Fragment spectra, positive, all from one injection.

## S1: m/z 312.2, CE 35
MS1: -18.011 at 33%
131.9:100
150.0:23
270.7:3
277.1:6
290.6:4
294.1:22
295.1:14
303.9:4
Best ion formula, uncertain: C12H26NO8+. This spectrum alone may not be enough to confirm it. tR 1430 s.

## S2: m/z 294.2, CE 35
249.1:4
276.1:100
Best ion formula, uncertain: C12H24NO7+. This spectrum alone may not be enough to confirm it. tR 1450 s.

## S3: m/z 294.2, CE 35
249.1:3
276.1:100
Best ion formula, uncertain: C12H24NO7+. This spectrum alone may not be enough to confirm it. tR 1453 s.

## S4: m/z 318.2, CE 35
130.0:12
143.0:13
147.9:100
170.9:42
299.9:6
Best ion formula, uncertain: C13H24N3O6+. This spectrum alone may not be enough to confirm it. tR 1454 s.

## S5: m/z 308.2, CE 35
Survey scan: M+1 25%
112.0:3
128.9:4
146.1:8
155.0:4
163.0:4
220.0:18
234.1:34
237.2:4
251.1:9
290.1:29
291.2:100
Best ion formula, uncertain: C16H26N3O3+. This spectrum alone may not be enough to confirm it. tR 1473 s.

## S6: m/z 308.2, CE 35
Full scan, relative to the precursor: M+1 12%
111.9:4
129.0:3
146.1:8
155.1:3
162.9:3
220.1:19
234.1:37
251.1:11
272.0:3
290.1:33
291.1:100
Best ion formula, uncertain: C16H26N3O3+. This spectrum alone may not be enough to confirm it. tR 1500 s.

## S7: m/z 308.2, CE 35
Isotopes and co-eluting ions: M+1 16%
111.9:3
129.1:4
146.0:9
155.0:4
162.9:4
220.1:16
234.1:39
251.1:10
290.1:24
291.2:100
Best ion formula, uncertain: C16H26N3O3+. This spectrum alone may not be enough to confirm it. tR 1506 s.

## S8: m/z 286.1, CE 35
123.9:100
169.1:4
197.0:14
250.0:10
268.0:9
Best ion formula, uncertain: C12H16NO7+. This spectrum alone may not be enough to confirm it. tR 1511 s.

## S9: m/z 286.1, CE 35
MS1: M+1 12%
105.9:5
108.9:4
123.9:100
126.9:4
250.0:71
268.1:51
Best ion formula, uncertain: C12H16NO7+. This spectrum alone may not be enough to confirm it. tR 1543 s.

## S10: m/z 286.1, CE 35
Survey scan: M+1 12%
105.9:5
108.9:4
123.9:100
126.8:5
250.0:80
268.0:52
Best ion formula, uncertain: C12H16NO7+. This spectrum alone may not be enough to confirm it. tR 1552 s.

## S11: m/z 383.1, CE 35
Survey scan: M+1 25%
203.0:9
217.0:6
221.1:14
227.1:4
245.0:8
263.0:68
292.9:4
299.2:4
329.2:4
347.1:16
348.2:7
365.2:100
Best ion formula, uncertain: C17H23N2O8+. This spectrum alone may not be enough to confirm it. tR 1553 s.

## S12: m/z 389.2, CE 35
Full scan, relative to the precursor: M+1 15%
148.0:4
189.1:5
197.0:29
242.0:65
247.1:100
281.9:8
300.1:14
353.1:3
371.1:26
Best ion formula, uncertain: C16H29N4O7+. This spectrum alone may not be enough to confirm it. tR 1573 s.

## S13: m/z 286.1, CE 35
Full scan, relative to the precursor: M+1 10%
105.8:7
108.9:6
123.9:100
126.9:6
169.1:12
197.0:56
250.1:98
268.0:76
Best ion formula, uncertain: C12H16NO7+. This spectrum alone may not be enough to confirm it. tR 1579 s.

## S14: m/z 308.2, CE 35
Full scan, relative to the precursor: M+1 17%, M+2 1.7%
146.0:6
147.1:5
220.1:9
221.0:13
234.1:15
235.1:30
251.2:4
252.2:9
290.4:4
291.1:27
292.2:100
Best ion formula, uncertain: C16H26N3O3+. This spectrum alone may not be enough to confirm it. Confidence 0.71. tR 1584 s.

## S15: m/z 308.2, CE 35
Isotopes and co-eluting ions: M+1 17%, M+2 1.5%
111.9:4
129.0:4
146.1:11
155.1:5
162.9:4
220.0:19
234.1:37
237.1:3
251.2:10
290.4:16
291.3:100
Best ion formula, uncertain: C16H26N3O3+. This spectrum alone may not be enough to confirm it. tR 1589 s.

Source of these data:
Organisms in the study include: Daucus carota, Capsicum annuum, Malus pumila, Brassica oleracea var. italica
Mass spectrometer: LTQ-FT (Thermo Fisher Scientific)
This injection: organism: Solanum melongena; tissue: fruit; isolate: KDRI2022_SE62_KP006
Project: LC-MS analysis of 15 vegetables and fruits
